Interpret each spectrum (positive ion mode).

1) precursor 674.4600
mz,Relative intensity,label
267.1197,379,C14H19O5+
268.1302,105,
323.1848,590,C18H27O5+
324.1927,152,C21H26NO2+
415.1777,148,
416.1695,134,
433.1849,304,C23H29O8+
434.1931,124,
471.2357,315,
489.2459,842,C27H37O8+
490.2511,215,
527.3002,431,
528.2975,271,
545.3058,999,C31H45O8+
546.3038,198,C30H44NO8+
546.3251,185,
600.3579,176,
601.3708,127,C35H53O8+
Interpretation: [M+NH4]+ of C39H60O8, probably CC(C)(C)c1cc(CCC(=O)OCC(CO)(CO)COC(=O)CCc2cc(C(C)(C)C)c(O)c(C(C)(C)C)c2)cc(C(C)(C)C)c1O. Class: Benzene and substituted derivatives. Estimated probability 0.71. tR 169 s.
Possible structures for C39H60O8 [M+NH4]+ (probability): CC(C)(C)c1cc(CCC(=O)OCC(CO)(CO)COC(=O)CCc2cc(C(C)(C)C)c(O)c(C(C)(C)C)c2)cc(C(C)(C)C)c1O: 71%; something else: 29%

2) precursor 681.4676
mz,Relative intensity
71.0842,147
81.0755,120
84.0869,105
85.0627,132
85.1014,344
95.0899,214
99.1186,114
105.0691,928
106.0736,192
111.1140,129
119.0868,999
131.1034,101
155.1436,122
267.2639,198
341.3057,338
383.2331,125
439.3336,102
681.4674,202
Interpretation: Best ion formula, uncertain: C35H70O10P+. This scan alone may not settle the call. tR 201 s.

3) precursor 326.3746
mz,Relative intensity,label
55.0550,9,C4H7+
57.0695,24,C4H9+
58.0377,20,
71.0899,7,
72.0804,15,C4H10N+
85.1001,21,C6H13+
95.0848,13,
186.2218,109,C12H28N+
187.2269,19,
223.9125,24,
326.3777,999,C22H48N+ (precursor)
Interpretation: Tentatively Didecyl-dimethylammonium, CCCCCCCCCC[N+](C)(C)CCCCCCCCCC or a related isomer (C22H48N, [M]+). This scan alone may not settle the call. Estimated probability 0.60. tR 193 s.
Possible structures for C22H48N [M]+ (probability): Didecyl-dimethylammonium, CCCCCCCCCC[N+](C)(C)CCCCCCCCCC: 60%; something else: 40%

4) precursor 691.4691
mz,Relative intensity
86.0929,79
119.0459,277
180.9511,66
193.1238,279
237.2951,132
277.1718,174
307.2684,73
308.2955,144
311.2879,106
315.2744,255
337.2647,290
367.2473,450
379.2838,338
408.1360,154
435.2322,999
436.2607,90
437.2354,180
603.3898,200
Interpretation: Best ion formula, uncertain: C40H65O9+. What was isolated is the M+2 isotope of that ion. Estimated probability 0.52. tR 195 s.

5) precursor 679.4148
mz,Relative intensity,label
59.0621,43,
70.0611,15,
73.0319,38,
86.0957,22,
105.0679,278,
141.0639,44,
219.1878,21,
221.1158,24,
232.1750,30,
259.1688,55,C17H23O2+
301.1781,27,
308.2975,22,
323.1833,22,
325.3149,18,
326.2614,14,
349.1992,38,
679.4135,999,C39H60NaO8+ (precursor)
Interpretation: [M+Na]+ of C39H60O8; best candidate, uncertain: CC(C)(C)c1cc(CCC(=O)OCC(CO)(CO)COC(=O)CCc2cc(C(C)(C)C)c(O)c(C(C)(C)C)c2)cc(C(C)(C)C)c1O. Class: Benzene and substituted derivatives. Another ion of the same compound would help confirm this. Estimated probability 0.68. tR 169 s.

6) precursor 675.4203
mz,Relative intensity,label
87.1012,6,
133.0642,8,C9H9O+
175.1201,7,
541.3370,8,
675.4233,999,C40H60NaO7+ (precursor)
Interpretation: Likely formula C40H60O7 ([M+Na]+, ion C40H60NaO7+). This scan alone may not settle the call. Estimated probability 0.71. tR 193 s.

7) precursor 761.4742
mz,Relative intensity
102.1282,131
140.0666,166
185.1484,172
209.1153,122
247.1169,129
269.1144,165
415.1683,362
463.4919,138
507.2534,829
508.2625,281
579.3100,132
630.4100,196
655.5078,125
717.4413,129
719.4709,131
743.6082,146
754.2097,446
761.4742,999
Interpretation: Best ion formula, uncertain: C41H70NaO11+. Another ion of the same compound would help confirm this. Estimated probability 0.70. tR 188 s.

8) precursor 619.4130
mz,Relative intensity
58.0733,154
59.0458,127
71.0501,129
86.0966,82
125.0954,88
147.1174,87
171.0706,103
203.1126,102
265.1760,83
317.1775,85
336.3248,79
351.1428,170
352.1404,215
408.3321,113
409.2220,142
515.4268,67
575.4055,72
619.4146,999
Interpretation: Small ions: 86.0966 C5H12N+, 71.0501 C4H7O+. Commonly read as 86.0966 (leucine or isoleucine immonium), though other structures fit. tR 181 s.

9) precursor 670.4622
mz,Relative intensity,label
59.0488,93,C3H7O+
105.0699,999,C8H9+
106.0718,130,
119.0505,41,
129.0553,54,C6H9O3+
177.1160,41,
332.9351,42,
400.2818,56,C25H38NO3+
413.3281,84,
455.5082,73,
533.3807,32,
548.3803,33,
571.4479,32,
653.4356,166,C40H61O7+
654.4460,122,
655.4633,36,
Interpretation: Likely formula C40H60O7 ([M+NH4]+, ion C40H64NO7+). Estimated probability 0.72. tR 197 s.
Possible structures for C40H60O7 [M+NH4]+ (probability): CCCCCCCCCCCCCCCCCC(=O)OCC(O)C1OC(c2ccc(C)cc2)OC2COC(c3ccc(C)cc3)OC21: 48%; something else: 52%

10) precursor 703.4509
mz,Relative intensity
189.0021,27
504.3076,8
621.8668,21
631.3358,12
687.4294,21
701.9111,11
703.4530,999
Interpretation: Best ion formula, uncertain: C42H64NaO7+. This scan alone may not settle the call. tR 200 s.

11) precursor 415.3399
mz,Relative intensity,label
57.0334,86,C3H5O+
57.0702,217,C4H9+
75.0433,535,C3H7O2+
83.0447,63,
83.0895,132,
85.1016,122,C6H13+
95.0834,76,
96.0867,39,
97.1041,58,
109.1029,159,
131.0707,390,C6H11O3+
139.1473,61,C10H19+
161.1299,73,
216.1791,51,
267.2665,147,C18H35O+
268.2695,164,
341.3171,83,
415.3419,999,C24H47O5+ (precursor)
Interpretation: Likely formula C24H46O5 ([M+H]+, ion C24H47O5+). Class: Glycerolipids. This scan alone may not settle the call. Estimated probability 0.91. tR 172 s.

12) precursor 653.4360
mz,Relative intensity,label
85.0971,72,
105.0692,999,C8H9+
106.0733,61,
119.0508,44,
377.8643,37,
529.3445,31,
547.3647,40,C32H51O7+
548.3674,40,
635.4103,32,
647.9609,34,
653.4385,889,C40H61O7+ (precursor)
Interpretation: Best ion formula, uncertain: C40H61O7+. Another ion of the same compound would help confirm this. Estimated probability 0.71. tR 196 s.

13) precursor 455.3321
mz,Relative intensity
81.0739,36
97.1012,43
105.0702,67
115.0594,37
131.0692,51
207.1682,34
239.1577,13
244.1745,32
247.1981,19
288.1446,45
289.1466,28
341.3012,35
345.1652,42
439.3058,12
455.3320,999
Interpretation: Best ion formula, uncertain: C24H48NaO6+. This scan alone may not settle the call. tR 175 s.

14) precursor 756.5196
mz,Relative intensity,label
57.0322,361,C3H5O+
86.0939,410,
100.0761,246,C5H10NO+
109.0617,224,
203.1333,112,
241.1417,179,C13H21O4+
284.1421,284,
407.2719,120,
417.3049,133,
462.3290,586,C24H49NO5P+
463.3103,163,
502.3407,138,
617.5590,125,
672.4614,143,C36H67NO8P+
673.4237,254,
690.4703,152,C36H69NO9P+
691.4429,181,
756.5189,999,C41H75NO9P+ (precursor)
Interpretation: Best ion formula, uncertain: C41H75NO9P+. This scan alone may not settle the call. Estimated probability 0.69. tR 187 s.

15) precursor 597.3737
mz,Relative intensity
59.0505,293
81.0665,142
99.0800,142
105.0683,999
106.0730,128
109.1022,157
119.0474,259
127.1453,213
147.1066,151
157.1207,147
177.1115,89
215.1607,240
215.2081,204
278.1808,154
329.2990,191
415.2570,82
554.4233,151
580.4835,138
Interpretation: Small ions: 109.1022 C8H13+, 59.0505 C3H7O+. tR 185 s.

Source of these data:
Instrument: Agilent QTOF
Run details: run type: medium control; medium: ISP4
Study: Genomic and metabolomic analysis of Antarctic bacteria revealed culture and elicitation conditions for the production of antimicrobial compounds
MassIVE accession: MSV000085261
